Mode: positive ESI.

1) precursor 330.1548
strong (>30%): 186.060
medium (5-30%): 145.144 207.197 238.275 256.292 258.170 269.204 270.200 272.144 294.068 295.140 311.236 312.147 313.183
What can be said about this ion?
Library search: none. Ranked ion formulas (unconfirmed): C15H24NO7+ 0.65. Top candidate: [M+H]+ of C15H23NO7. It comes off at 2.0 min.

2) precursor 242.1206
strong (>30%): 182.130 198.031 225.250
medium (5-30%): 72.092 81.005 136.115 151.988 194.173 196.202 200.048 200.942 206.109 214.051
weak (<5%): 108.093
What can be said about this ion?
Ion formula probably C12H20NO2S+. A better scan would help confirm this. Much of the strong signal is not assigned to this ion. It comes off at 2.2 min.

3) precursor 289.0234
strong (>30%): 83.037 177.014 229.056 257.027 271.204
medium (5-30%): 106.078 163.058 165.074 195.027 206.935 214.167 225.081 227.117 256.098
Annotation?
The ion is C7H15O8P2+. A better scan would help confirm this. Much of the strong signal is not assigned to this ion. It comes off at 2.3 min.

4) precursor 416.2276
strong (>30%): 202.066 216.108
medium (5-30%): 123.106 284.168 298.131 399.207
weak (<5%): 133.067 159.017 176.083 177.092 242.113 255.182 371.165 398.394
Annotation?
The ion is C20H34NO8+. A better scan would help confirm this. Much of the strong signal is not assigned to this ion. It comes off at 2.4 min.

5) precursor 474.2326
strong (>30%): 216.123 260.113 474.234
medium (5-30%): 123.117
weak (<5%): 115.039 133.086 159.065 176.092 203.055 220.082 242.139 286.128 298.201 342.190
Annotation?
Ion formula probably C22H36NO10+. (p = 0.50). It comes off at 2.4 min.

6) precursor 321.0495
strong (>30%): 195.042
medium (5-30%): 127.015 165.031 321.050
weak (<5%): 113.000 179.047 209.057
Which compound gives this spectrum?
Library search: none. Ranked ion formulas (unconfirmed): C15H8F3N2O3+ 0.69; C8H19O9P2+ 0.14. Top candidate: [M+H]+ of C15H7F3N2O3. It comes off at 2.5 min.

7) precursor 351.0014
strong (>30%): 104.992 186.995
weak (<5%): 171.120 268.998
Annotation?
Likely salt cluster ion: C8H12O8Na5+. (p = 0.97). It comes off at 2.5 min.

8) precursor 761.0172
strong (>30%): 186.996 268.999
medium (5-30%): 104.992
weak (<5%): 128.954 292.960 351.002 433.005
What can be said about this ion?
Likely salt cluster ion: C18H27O18Na10+. (p = 0.85). It comes off at 2.5 min.

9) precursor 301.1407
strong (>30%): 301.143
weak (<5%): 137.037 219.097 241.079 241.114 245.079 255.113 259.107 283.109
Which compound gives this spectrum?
Ion formula probably C16H22NaO4+. A better scan would help confirm this. It comes off at 2.5 min.

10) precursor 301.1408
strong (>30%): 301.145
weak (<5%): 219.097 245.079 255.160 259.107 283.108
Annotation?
Ion formula probably C16H22NaO4+. It comes off at 2.7 min.

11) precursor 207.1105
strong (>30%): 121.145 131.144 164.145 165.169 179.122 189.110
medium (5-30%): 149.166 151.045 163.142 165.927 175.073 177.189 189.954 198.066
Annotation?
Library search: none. Formula: undetermined. It comes off at 2.8 min.

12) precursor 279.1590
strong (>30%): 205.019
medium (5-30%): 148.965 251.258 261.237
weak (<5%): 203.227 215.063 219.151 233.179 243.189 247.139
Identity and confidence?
The ion is C16H23O4+. A better scan would help confirm this. Much of the strong signal is not assigned to this ion. It comes off at 2.8 min.

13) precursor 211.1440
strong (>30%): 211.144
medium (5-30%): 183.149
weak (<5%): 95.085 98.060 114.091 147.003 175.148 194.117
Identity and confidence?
[M+H]+ of C11H18N2O2; a weak lead is Cyclo(proline-leucine), CC(C)CC1NC(=O)C2CCCN2C1=O or something close to it. Class: Carboxylic acids and derivatives. (p = 0.52). It comes off at 2.9 min.
Candidates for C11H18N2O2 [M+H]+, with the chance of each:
Cyclo(proline-leucine), CC(C)CC1NC(=O)C2CCCN2C1=O (52%)
CCCCC1NC(=O)C2CCCN2C1=O (6%)
something else (42%)

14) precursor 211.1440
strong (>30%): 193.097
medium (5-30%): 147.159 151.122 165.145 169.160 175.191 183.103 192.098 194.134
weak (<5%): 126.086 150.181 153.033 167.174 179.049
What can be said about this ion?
The ion is C11H19N2O2+. A better scan would help confirm this. Much of the strong signal is not assigned to this ion. It comes off at 2.9 min.

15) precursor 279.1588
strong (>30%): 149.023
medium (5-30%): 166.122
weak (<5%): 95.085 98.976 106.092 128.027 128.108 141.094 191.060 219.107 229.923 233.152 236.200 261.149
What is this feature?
Ion C16H23O4+, likely [M+H]+ of C16H22O4; structure open. Class: Benzene and substituted derivatives. (p = 0.75). It comes off at 3.0 min.
Candidates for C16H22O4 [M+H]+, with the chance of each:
Dibutyl phthalate, CCCCOC(=O)c1ccccc1C(=O)OCCCC (30%)
MEHP, CCCCC(CC)COC(=O)c1ccccc1C(=O)O (17%)
Diisobutyl phthalate, CC(C)COC(=O)c1ccccc1C(=O)OCC(C)C (13%)
Octyl hydrogen phthalate, CCCCCCCCOC(=O)c1ccccc1C(=O)O (6%)
something else (34%)

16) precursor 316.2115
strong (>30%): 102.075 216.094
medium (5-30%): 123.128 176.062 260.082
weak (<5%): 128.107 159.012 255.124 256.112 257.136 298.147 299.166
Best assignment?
The ion is C16H30NO5+. A better scan would help confirm this. Much of the strong signal is not assigned to this ion. It comes off at 3.1 min.

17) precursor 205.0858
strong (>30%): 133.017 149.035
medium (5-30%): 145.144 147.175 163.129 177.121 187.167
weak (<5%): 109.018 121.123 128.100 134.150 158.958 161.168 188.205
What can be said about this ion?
Ion formula probably C12H13O3+. A better scan would help confirm this. Much of the strong signal is not assigned to this ion. It comes off at 3.2 min.

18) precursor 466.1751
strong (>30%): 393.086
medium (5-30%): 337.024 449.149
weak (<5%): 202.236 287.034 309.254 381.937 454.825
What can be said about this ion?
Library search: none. Ranked ion formulas (unconfirmed): C28H24N3O4+ 0.38; C26H25N3NaO4+ 0.10. It comes off at 3.2 min.

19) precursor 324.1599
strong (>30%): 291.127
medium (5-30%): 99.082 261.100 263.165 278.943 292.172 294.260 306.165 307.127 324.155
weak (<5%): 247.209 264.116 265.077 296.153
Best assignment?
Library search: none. Ranked ion formulas (unconfirmed): C20H22NO3+ 0.70. Top candidate: [M+H]+ of C20H21NO3. Fragments with one fitting formula: 99.082 C6H11O+. It comes off at 3.3 min.

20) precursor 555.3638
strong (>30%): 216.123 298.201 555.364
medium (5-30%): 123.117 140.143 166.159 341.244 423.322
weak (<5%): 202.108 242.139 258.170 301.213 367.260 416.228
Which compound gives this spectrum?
Ion C29H51N2O8+, likely [M+H]+ of C29H50N2O8; structure open. A better scan would help confirm this. (p = 0.80). It comes off at 3.3 min.

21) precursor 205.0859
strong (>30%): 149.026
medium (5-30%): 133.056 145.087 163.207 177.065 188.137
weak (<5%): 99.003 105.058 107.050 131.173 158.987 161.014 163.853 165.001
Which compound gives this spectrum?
Ion formula probably C12H13O3+. A better scan would help confirm this. Much of the strong signal is not assigned to this ion. It comes off at 3.4 min.

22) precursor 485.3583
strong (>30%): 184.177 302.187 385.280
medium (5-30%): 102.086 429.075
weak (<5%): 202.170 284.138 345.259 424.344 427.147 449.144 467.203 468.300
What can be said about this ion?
Ion formula probably C26H49N2O6+. A better scan would help confirm this. Much of the strong signal is not assigned to this ion. It comes off at 3.4 min.

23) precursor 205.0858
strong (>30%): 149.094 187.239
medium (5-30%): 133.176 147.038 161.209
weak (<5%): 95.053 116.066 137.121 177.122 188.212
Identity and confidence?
Ion formula probably C12H13O3+. A better scan would help confirm this. Much of the strong signal is not assigned to this ion. It comes off at 3.5 min.

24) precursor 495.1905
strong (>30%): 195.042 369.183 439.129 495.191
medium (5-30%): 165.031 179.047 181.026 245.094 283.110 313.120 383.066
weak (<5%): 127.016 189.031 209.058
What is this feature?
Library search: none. Ranked ion formulas (unconfirmed): C21H37O9P2+ 0.13. Precursor loses C4H8 to 439.129. It comes off at 3.6 min.

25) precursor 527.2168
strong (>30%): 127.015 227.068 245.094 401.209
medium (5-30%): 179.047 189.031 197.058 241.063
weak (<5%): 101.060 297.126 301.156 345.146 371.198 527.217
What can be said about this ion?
Ion C22H41O10P2+, likely [M+H]+ of C22H40O10P2; structure open. (p = 0.81). It comes off at 3.7 min.
Candidates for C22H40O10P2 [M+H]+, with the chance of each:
COP(=O)(OC)OCC(CO)(CO)COP(=O)(OC)Oc1ccc(C(C)(C)C)cc1C(C)(C)C (in silico) (14%)
something else (86%)

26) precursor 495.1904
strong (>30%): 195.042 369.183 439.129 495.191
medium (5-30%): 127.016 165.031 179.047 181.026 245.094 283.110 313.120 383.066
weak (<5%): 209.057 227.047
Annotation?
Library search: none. Ranked ion formulas (unconfirmed): C21H37O9P2+ 0.15. Precursor loses C4H8 to 439.129. It comes off at 3.7 min.

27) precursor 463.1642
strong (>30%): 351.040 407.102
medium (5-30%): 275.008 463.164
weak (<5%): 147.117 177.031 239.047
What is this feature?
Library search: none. Ranked ion formulas (unconfirmed): C21H27N4O6S+ 0.15. Precursor loses C4H8 to 407.102. It comes off at 3.7 min.

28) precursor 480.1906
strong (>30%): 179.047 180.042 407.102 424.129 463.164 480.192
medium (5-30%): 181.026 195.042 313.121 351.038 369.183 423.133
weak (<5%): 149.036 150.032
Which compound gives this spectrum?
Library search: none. Ranked ion formulas (unconfirmed): C29H26N3O4+ 0.38. Precursor loses NH3 to 463.164, C4H8 to 424.129. It comes off at 3.8 min.

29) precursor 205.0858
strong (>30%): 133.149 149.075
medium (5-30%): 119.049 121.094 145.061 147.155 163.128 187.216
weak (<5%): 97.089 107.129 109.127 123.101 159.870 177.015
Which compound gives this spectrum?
Ion formula probably C12H13O3+. A better scan would help confirm this. Much of the strong signal is not assigned to this ion. It comes off at 3.8 min.

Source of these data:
Species: Homo sapiens
MS platform: LTQ Velos ETD
Preparation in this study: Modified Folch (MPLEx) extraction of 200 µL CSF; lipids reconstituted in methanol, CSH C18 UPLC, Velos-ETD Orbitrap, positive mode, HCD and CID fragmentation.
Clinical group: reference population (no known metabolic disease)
Method: lipidomics LC-MS/MS positive mode
Material: cerebrospinal fluid
Dataset: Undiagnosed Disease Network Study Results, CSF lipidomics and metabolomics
